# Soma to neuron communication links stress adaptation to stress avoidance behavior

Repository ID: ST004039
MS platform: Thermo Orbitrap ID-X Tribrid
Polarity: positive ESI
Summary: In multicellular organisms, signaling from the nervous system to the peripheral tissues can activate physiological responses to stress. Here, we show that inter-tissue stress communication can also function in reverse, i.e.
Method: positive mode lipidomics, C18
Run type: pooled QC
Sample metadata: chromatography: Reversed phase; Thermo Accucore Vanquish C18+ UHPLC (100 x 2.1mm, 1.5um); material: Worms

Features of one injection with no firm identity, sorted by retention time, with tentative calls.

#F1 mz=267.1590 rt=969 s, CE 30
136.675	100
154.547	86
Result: Ion formula C15H23O4+; adduct and structure open. A better scan would help confirm this. Some main peaks are unassigned, so the spectrum may be mixed.

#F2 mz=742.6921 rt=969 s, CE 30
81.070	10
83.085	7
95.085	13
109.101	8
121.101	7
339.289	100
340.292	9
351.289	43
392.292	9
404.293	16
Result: Tentative formulas, best first: C45H92NO6+ 0.84. The first would be C45H88O6 as [M+NH4]+. Assuming C45H92NO6+: assigned ions: 351.289 C22H39O3+, 339.289 C21H39O3+, 121.101 C9H13+, 109.101 C8H13+, 95.085 C7H11+, 83.085 C6H11+, 81.070 C6H9+. The spectrum may be mixed.

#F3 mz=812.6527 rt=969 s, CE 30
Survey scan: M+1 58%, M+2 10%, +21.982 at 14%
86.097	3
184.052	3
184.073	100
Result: Tentative composition C47H91NO7P+.
Peak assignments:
- m/z 184.073 C5H15NO4P+

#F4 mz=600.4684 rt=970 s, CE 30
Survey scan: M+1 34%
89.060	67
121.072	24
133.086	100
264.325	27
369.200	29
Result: Tentatively Polidocanol, CCCCCCCCCCCCOCCOCCOCCOCCOCCOCCOCCOCCOCCO or a related isomer (C30H62O10, [M+NH4]+).
Peak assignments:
- m/z 133.086 C6H13O3+
- m/z 89.060 C4H9O2+
Possible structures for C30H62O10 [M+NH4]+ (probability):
- Polidocanol, CCCCCCCCCCCCOCCOCCOCCOCCOCCOCCOCCOCCOCCO: 0.32
- CCCCCCOCCOCCOCCOCCOCCOCCOCCOCCOCCOCCCCCC: 0.06
- CCCCCCCOCCOCCOCCOCCOCCOCCOCCOCCOCCOCCCCC: 0.05
- not listed: 0.57

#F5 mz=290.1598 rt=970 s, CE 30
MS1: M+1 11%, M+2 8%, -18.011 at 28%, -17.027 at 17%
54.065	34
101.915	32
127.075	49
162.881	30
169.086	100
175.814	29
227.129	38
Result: Tentative composition C13H24NO6+. A better scan would help confirm this.

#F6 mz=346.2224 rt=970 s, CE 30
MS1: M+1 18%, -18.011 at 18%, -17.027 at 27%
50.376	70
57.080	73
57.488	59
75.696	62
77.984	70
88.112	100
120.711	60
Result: Tentative composition C17H32NO6+. A better scan would help confirm this. Some main peaks are unassigned, so the spectrum may be mixed.

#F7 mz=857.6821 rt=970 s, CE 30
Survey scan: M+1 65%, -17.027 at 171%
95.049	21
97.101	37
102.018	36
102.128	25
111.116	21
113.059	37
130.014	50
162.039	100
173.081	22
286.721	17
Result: By mass alone: 173.081 C8H13O4+, 113.059 C6H9O2+, 111.116 C8H15+, 102.128 C6H16N+, 102.018 C3H4NO3+, 97.101 C7H13+, 95.049 C6H7O+.

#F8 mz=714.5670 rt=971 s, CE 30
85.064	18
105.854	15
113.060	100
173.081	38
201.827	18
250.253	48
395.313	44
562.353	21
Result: By mass alone: 173.081 C8H13O4+, 113.060 C6H9O2+, 85.064 C5H9O+. The spectrum may be mixed.

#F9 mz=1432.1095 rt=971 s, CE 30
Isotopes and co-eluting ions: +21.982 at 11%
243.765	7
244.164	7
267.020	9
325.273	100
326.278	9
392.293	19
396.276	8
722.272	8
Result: Tentative composition C80H157N2O14P2+.
Peak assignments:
- m/z 392.293 C27H38NO+
- m/z 325.273 C20H37O3+
- m/z 267.020 C15H8O3P+

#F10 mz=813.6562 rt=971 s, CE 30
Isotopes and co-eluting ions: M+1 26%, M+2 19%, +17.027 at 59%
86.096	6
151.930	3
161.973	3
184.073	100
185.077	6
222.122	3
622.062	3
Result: Tentative composition C47H91NO7P+.

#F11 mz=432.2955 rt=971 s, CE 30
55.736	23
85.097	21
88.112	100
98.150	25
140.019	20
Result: Tentative composition C22H42NO7+. A better scan would help confirm this. The spectrum may be mixed.
Peak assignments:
- m/z 140.019 C2H6NO6+
- m/z 88.112 C5H14N+

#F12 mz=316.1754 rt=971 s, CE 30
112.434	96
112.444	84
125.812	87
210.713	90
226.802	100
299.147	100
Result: Tentative composition C15H26NO6+. A better scan would help confirm this. Some main peaks are unassigned, so the spectrum may be mixed. The spectrum may be mixed.

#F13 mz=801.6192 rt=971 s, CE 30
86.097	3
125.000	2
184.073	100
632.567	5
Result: Tentatively CCCCCC=CCC=CCCCCCCCC(=O)OC(COC(=O)CCCCCCCCCCCCCCCCCCC)COP(=O)(O)OCCN(C)C or a related isomer (C45H86NO8P, [M+H]+). Likely class: Glycerophospholipids. The selected precursor is its M+1 isotope peak.

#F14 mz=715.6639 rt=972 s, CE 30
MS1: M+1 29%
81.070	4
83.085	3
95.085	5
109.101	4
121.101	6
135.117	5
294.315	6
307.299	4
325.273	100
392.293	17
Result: By mass alone: 135.117 C10H15+, 121.101 C9H13+, 95.085 C7H11+.

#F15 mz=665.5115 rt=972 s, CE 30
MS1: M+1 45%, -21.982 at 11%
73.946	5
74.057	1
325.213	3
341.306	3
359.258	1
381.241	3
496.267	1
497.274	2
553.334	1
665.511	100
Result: Ion formula C41H70NaO5+; adduct and structure open.
